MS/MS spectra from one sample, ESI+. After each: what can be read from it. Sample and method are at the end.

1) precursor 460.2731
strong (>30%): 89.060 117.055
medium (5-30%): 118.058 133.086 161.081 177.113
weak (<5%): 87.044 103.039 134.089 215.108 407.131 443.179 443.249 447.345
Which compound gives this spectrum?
Likely COC(=O)COCCOCCOCCOCCOCCOCCOCCOCCO (C19H38O11, [M+NH4]+). Likely class: Carboxylic acids and derivatives. Retention 4.6 min.
Possible structures for C19H38O11 [M+NH4]+ (probability): COC(=O)COCCOCCOCCOCCOCCOCCOCCOCCO, p=72% | O=C(O)CCOCCOCCOCCOCCOCCOCCOCCOCCO, p=5% | other, p=23%

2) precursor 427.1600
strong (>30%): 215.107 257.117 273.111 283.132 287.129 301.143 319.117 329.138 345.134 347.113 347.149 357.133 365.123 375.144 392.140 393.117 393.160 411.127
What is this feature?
Main product ions: 393.117 C19H21O9+, 347.149 C19H23O6+, 347.113 C18H19O7+, 329.138 C19H21O5+, 301.143 C18H21O4+, 283.132 C18H19O3+. Tentative composition C20H27O10+. Retention 4.5 min.

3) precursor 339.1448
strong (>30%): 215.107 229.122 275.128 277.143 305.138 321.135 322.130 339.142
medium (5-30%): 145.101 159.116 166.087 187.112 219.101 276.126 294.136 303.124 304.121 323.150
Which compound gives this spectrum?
Fragments: 321.135 C17H21O6+, 277.143 C16H21O4+, 275.128 C16H19O4+, 215.107 C14H15O2+. C17H23O7+; most likely C17H22O7 as [M+H]+. No structure assigned. Retention 4.4 min.

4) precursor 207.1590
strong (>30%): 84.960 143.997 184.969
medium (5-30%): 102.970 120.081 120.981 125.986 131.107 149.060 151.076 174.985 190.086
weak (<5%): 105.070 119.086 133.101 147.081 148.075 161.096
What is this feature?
C10H23O4+; most likely C10H22O4 as [M+H]+. No structure assigned. Much of the strong signal is not assigned to this ion. Retention 4.5 min.

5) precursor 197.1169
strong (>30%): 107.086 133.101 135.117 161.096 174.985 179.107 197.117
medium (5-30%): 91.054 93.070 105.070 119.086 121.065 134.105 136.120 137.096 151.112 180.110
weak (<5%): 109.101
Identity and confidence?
Fragments: 179.107 C11H15O2+, 135.117 C10H15+, 107.086 C8H11+. Likely Loliolide, CC1(C)CC(O)CC2(C)OC(=O)C=C12 (C11H16O3, [M+H]+). Retention 4.6 min.
Possible structures for C11H16O3 [M+H]+ (probability): Loliolide, CC1(C)CC(O)CC2(C)OC(=O)C=C12, p=82% | other, p=18%

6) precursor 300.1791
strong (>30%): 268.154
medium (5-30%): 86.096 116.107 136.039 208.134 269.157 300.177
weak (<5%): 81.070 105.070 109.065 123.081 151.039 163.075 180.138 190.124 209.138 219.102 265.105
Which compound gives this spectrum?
Tentative composition C15H26NO5+. A better scan would help confirm this. Retention 4.3 min.

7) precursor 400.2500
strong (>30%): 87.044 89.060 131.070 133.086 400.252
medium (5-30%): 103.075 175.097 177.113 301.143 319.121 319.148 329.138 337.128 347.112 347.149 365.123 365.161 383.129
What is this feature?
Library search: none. No formula scored well. Small ions: 89.060 C4H9O2+, 87.044 C4H7O2+. Often a marker: 89.060 (polyethylene glycol unit); isomers are possible. Retention 4.5 min.

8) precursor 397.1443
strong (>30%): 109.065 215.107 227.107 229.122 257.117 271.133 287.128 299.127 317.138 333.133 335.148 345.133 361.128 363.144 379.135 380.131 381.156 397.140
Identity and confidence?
Likely metal adduct ion. Retention 4.6 min.

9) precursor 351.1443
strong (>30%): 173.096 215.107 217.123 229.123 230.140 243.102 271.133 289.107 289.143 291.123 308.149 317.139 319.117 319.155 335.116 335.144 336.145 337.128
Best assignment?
Tentative composition C18H23O7+. A better scan would help confirm this. Retention 4.4 min.

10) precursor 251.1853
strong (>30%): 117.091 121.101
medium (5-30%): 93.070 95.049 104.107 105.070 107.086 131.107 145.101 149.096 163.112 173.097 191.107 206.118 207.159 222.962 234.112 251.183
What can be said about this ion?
C12H27O5+; most likely C12H26O5 as [M+H]+. No structure assigned. Likely class: Organooxygen compounds. A better scan would help confirm this. Retention 4.6 min.
Possible structures for C12H26O5 [M+H]+ (probability): CC(O)COCC(C)OC(C)COCC(C)O, p=26% | Tetrapropylene glycol, CC(O)COC(C)COC(C)COC(C)CO, p=16% | CC(O)COC(C)COCC(C)OCC(C)O, p=15% | 1-[2-[2-(2-hydroxypropoxy)propoxy]propoxy]propan-2-ol, CC(O)COCC(C)OCC(C)OCC(C)O, p=8% | 3-[3-[3-(3-hydroxypropoxy)propoxy]propoxy]propan-1-ol, OCCCOCCCOCCCOCCCO, p=8% | other, p=27%

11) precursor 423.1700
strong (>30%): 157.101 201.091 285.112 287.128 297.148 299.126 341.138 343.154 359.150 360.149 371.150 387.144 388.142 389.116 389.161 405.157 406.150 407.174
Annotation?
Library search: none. No formula scored well. Small ions: 157.101 C12H13+. Retention 4.5 min.

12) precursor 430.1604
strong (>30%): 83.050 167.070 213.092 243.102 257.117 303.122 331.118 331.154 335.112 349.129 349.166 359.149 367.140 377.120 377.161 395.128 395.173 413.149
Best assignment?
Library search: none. No formula scored well. Small ions: 83.050 C5H7O+. Retention 4.4 min.

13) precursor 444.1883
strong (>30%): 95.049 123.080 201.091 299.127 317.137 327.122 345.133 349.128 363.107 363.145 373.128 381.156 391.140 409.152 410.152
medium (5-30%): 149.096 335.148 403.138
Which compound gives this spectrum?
Tentative composition C20H30NO10+. A better scan would help confirm this. Retention 4.4 min.

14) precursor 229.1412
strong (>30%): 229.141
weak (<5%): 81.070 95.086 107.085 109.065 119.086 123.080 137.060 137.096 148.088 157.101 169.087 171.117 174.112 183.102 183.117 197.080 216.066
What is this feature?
Composition C10H22NaO4+; not identified further. This ion alone may not settle the call. Retention 4.5 min.

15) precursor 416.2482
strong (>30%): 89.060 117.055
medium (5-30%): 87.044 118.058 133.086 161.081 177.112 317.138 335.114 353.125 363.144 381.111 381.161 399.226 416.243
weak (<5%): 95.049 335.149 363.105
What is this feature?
Fragment formulas: 133.086 C6H13O3+, 117.055 C5H9O3+, 89.060 C4H9O2+. [M+NH4]+ of C17H34O10; a weak lead is COC(=O)COCCOCCOCCOCCOCCOCCOCCO or something close to it. Likely class: Carboxylic acids and derivatives. Retention 4.4 min.
Possible structures for C17H34O10 [M+NH4]+ (probability): COC(=O)COCCOCCOCCOCCOCCOCCOCCO, p=38% | other, p=62%

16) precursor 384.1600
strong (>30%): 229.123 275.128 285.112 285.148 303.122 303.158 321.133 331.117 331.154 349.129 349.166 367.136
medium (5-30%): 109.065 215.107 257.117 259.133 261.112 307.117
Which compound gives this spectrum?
Likely calcium adduct ion: CaC13H32N2O6S+. A better scan would help confirm this. Retention 4.5 min.

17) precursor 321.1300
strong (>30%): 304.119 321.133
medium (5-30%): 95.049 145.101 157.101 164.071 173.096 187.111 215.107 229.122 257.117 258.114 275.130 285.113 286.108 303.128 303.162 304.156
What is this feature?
Fragment formulas: 275.130 C16H19O4+, 257.117 C16H17O3+, 173.096 C12H13O+, 145.101 C11H13+. Tentative composition C17H21O6+. Retention 4.5 min.

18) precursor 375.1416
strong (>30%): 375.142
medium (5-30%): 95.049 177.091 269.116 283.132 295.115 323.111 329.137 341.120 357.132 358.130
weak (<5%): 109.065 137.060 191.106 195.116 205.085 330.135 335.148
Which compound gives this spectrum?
Composition C20H23O7+; not identified further. A better scan would help confirm this. Retention 4.5 min.

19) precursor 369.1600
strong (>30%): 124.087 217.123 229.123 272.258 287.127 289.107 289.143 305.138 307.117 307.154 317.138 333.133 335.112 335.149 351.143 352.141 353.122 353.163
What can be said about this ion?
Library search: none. No formula scored well. Retention 4.6 min.

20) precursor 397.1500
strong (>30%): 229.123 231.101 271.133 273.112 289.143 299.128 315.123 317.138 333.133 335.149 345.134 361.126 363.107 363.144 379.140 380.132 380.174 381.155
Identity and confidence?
Likely metal adduct ion. Retention 4.3 min.

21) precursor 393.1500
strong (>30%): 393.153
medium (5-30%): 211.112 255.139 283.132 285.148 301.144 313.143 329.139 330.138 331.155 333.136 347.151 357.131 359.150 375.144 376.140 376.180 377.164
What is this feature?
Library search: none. No formula scored well. Precursor loses 2 H2O to 357.131. Retention 4.6 min.

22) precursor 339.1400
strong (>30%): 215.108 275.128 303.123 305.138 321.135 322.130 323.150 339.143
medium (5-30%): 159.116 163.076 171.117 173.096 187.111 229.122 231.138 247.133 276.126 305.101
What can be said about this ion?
Tentative composition C15H24NaO7+. The call may need more than this one scan. Retention 4.5 min.

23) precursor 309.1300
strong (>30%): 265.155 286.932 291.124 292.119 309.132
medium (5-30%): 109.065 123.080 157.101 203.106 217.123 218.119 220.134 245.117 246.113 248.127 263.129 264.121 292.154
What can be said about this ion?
Assigned ions: 291.124 C16H19O5+, 203.106 C13H15O2+. Tentative composition C16H21O6+. Retention 4.5 min.

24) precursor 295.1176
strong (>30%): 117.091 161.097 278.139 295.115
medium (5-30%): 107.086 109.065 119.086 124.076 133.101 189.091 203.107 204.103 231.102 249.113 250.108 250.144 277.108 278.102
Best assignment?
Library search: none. No formula scored well. Precursor loses H2O to 277.108, CH2O2 to 249.113, CH2O2 + H2O to 231.102, C6H8O6 to 119.086. Small ions: 133.101 C10H13+, 119.086 C9H11+, 107.086 C8H11+. Retention 4.4 min.

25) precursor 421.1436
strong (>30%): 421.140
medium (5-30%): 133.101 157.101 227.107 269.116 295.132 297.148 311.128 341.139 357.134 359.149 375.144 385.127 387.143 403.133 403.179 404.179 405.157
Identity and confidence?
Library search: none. No formula scored well. Precursor loses H2O to 403.133. Small ions: 157.101 C12H13+, 133.101 C10H13+. Retention 4.6 min.

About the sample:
Source given for the study: environmental samples
Acquired on: Q Exactive
Preparation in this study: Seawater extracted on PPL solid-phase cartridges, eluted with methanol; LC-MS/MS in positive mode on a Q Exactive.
This injection: extract: PPL solid-phase extraction; method: positive mode; material: seawater dissolved organic matter
Data set: Marine DOM Hawaii K-Bay Survey
Keywords: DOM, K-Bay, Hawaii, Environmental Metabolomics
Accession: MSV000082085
